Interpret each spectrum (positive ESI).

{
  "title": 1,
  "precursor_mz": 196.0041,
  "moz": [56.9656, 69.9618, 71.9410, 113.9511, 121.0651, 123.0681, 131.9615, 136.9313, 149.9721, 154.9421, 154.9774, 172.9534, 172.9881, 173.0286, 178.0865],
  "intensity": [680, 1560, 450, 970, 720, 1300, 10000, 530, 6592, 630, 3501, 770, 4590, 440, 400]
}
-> Reads as inorganic or metal-containing ion. (p = 0.80). Collision energy 27.5.

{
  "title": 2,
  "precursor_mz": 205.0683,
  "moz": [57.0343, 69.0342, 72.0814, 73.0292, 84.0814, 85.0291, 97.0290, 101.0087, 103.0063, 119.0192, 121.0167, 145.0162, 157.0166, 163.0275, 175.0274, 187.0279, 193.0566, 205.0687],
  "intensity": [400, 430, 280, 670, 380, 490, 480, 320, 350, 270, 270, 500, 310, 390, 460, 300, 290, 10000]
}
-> Low-mass fragments fit 84.0814 C5H10N+. Collision energy 27.5.

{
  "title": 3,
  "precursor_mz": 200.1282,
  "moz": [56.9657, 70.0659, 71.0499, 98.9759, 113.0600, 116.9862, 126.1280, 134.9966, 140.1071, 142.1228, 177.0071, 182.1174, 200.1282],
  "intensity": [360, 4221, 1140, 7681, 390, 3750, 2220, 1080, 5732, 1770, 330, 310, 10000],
  "annotation": ["", "C4H8N+ loss of C6H10O3", "C4H7O+ loss of C6H11NO2", "", "C6H9O2+ loss of C4H9NO", "", "C8H16N+ loss of C2H2O3", "", "C8H14NO+ loss of C2H4O2", "C8H16NO+ loss of C2H2O2", "", "C10H16NO2+ loss of H2O", "C10H18NO3+ (precursor)"]
}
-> The ion is C10H18NO3+. (p = 0.98). Collision energy 27.5.

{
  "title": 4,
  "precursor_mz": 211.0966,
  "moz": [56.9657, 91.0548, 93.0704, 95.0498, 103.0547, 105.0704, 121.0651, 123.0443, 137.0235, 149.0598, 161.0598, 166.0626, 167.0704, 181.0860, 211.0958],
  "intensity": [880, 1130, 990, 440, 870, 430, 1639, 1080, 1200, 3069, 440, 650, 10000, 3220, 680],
  "annotation": ["", "C7H7+ loss of C4H8O4", "C7H9+ loss of C4H6O4", "C6H7O+ loss of C5H8O3", "C8H7+ loss of C3H8O4", "C8H9+ loss of C3H6O4", "C8H9O+ loss of C3H6O3", "C7H7O2+ loss of C4H8O2", "C7H5O3+ loss of C4H10O", "C9H9O2+ loss of C2H6O2", "C10H9O2+ loss of CH6O2", "", "C9H11O3+ loss of C2H4O", "C10H13O3+ loss of CH2O", "C11H15O4+ (precursor)"]
}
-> Tentative composition C11H15O4+. The call may need more than this one scan. (p = 0.84). Collision energy 27.5.

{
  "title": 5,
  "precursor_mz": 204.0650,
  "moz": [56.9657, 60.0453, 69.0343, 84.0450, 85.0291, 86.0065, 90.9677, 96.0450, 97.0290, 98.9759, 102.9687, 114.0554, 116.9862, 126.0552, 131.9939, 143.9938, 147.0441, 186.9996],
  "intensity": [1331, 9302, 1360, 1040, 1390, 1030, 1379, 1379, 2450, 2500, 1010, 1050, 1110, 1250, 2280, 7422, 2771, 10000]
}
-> Low-mass fragments fit 126.0552 C6H8NO2+, 114.0554 C5H8NO2+, 97.0290 C5H5O2+, 96.0450 C5H6NO+, 85.0291 C4H5O2+, 84.0450 C4H6NO+. Collision energy 27.5.

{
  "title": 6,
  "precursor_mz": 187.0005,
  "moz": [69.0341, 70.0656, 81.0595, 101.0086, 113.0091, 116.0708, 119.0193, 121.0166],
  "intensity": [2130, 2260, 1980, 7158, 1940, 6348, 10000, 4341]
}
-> Unassigned. Collision energy 27.5.

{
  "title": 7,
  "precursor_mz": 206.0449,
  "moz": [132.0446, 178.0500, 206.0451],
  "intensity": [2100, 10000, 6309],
  "annotation": ["C8H6NO+ loss of C2H2O3", "C9H8NO3+ loss of CO", "C10H8NO4+ (precursor)"]
}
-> [M+H]+ of C10H7NO4; best candidate, uncertain: xanthurenic acid, O=C(O)c1cc(O)c2cccc(O)c2n1. Likely class: Quinolines and derivatives. (p = 0.67). Collision energy 27.5.
Ranked candidates for C10H7NO4 [M+H]+: xanthurenic acid, O=C(O)c1cc(O)c2cccc(O)c2n1 0.67; not listed 0.33

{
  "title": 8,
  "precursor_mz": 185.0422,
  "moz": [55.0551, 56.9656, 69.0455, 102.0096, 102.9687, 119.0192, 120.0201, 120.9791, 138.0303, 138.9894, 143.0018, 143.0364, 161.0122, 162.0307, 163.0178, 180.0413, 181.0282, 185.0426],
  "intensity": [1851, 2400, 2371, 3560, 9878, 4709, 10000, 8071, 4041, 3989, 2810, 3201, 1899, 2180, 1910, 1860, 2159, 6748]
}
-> Low-mass fragments fit 138.0303 C5H4N3O2+. Collision energy 27.5.

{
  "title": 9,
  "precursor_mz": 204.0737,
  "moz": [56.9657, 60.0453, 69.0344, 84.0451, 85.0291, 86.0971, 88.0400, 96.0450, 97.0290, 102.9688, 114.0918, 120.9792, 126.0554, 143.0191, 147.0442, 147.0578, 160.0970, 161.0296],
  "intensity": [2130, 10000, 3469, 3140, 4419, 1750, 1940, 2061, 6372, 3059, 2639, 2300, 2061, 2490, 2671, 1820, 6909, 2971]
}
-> Low-mass fragments fit 126.0554 C6H8NO2+, 97.0290 C5H5O2+, 96.0450 C5H6NO+, 88.0400 C3H6NO2+, 85.0291 C4H5O2+, 84.0451 C4H6NO+. Collision energy 27.5.

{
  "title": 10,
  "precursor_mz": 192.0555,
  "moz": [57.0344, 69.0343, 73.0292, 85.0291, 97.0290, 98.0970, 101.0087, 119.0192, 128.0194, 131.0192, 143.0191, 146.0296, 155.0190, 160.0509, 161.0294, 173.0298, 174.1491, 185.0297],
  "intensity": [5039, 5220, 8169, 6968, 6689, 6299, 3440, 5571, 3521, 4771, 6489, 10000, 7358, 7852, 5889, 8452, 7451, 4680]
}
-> Low-mass fragments fit 97.0290 C5H5O2+, 85.0291 C4H5O2+. Collision energy 27.5.

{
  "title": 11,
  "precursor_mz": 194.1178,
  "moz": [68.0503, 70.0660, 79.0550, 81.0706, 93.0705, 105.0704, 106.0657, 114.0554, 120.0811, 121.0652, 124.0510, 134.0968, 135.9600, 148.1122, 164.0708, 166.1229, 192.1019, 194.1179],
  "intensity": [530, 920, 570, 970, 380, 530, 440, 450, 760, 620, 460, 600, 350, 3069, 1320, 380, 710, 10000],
  "annotation": ["C4H6N+ loss of C7H10O2", "C4H8N+ loss of C7H8O2", "C6H7+ loss of C5H9NO2", "C6H9+ loss of C5H7NO2", "C7H9+ loss of C4H7NO2", "C8H9+ loss of C3H7NO2", "C7H8N+ loss of C4H8O2", "C5H8NO2+ loss of C6H8", "C8H10N+ loss of C3H6O2", "C8H9O+ loss of C3H7NO", "", "C9H12N+ loss of C2H4O2", "", "C10H14N+ loss of CH2O2", "C9H10NO2+ loss of C2H6", "C10H16NO+ loss of CO", "", "C11H16NO2+ (precursor)"]
}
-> Likely formula C11H15NO2 ([M+H]+, ion C11H16NO2+). (p = 0.87). Collision energy 27.5.
Ranked candidates for C11H15NO2 [M+H]+: 1-cyclohexa-1,3-dien-1-ylpyrrolidine-2-carboxylic acid, O=C(O)C1CCCN1C1=CC=CCC1 0.24; not listed 0.76

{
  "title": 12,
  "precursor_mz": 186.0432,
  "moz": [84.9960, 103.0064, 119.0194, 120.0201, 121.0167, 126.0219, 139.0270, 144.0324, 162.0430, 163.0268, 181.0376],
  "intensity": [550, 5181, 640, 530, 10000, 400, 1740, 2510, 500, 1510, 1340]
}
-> Formula candidates: C7H9ClN3O+ 0.09. Mass differences fit C2H2O to 144.0324. Collision energy 27.5.

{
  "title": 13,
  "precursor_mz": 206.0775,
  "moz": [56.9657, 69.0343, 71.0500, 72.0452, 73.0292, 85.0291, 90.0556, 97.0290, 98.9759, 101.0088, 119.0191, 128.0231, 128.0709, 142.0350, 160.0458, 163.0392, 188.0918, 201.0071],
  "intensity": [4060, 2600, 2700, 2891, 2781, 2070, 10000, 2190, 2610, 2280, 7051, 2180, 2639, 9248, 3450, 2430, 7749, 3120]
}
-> Low-mass fragments fit 128.0709 C6H10NO2+, 97.0290 C5H5O2+, 90.0556 C3H8NO2+, 85.0291 C4H5O2+. Collision energy 27.5.

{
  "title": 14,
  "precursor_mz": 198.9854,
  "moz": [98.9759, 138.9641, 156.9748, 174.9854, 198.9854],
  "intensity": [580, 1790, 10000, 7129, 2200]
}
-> Reads as inorganic or metal-containing ion. (p = 0.80). Collision energy 27.5.

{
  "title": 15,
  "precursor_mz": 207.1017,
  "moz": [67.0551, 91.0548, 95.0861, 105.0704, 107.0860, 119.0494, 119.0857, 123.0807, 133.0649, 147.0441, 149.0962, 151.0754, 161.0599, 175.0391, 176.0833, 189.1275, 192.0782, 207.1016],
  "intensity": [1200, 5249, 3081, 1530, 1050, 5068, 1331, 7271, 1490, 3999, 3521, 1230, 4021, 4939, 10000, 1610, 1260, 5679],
  "annotation": ["C5H7+ loss of C7H8O3", "C7H7+ loss of C5H8O3", "C7H11+ loss of C5H4O3", "C8H9+ loss of C4H6O3", "C8H11+ loss of C4H4O3", "C8H7O+ loss of C4H8O2", "C9H11+ loss of C3H4O3", "C8H11O+ loss of C4H4O2", "C9H9O+ loss of C3H6O2", "C9H7O2+ loss of C3H8O", "C10H13O+ loss of C2H2O2", "C9H11O2+ loss of C3H4O", "C10H9O2+ loss of C2H6O", "", "C11H12O2+•", "", "C11H12O3+•", "C12H15O3+ (precursor)"]
}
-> [M+H-H2O]+ of C12H16O4; best candidate, uncertain: 3,4,5-Trimethoxycinnamyl alcohol, COc1cc(C=CCO)cc(OC)c1OC. (p = 0.57). Collision energy 27.5.
Ranked candidates: 3,4,5-Trimethoxycinnamyl alcohol, COc1cc(C=CCO)cc(OC)c1OC as [M+H-H2O]+ 0.57; 6,8-dimethoxy-4-methyl-4H-chromene, COc1cc(OC)c2c(c1)C(C)C=CO2 as [M+H]+ 0.04; not listed 0.39

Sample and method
Study organism: Coffea arabica
Instrument: Q Exactive
Title: Reference metabolome of Coffea arabica, several tissues, redundant spectra removed
